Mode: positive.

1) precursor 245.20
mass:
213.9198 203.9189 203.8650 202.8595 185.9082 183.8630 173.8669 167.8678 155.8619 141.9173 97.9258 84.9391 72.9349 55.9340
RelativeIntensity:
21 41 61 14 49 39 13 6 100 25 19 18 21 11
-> Reads as inorganic or metal-containing ion. This scan alone may not settle the call. (p = 0.78). Eluted at 1164 s.

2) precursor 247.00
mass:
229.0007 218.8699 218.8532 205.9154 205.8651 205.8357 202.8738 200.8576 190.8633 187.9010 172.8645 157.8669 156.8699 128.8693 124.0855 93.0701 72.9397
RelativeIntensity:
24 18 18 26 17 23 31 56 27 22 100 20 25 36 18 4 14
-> Reads as inorganic or metal-containing ion. This scan alone may not settle the call. (p = 0.78). Eluted at 1164 s.

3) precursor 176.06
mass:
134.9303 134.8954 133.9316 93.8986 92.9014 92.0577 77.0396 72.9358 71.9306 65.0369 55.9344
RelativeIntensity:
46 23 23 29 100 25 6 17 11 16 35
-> Reads as inorganic or metal-containing ion. (p = 0.80). Eluted at 1164 s.

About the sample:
Organism or sample type: Mus musculus
Acquired on: ABI Sciex 5600 TripleTOF
Study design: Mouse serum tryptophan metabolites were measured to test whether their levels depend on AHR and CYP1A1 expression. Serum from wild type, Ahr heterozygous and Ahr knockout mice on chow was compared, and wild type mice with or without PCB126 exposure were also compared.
Genotype: wild type
Material: serum
Treatment: PCB126
Run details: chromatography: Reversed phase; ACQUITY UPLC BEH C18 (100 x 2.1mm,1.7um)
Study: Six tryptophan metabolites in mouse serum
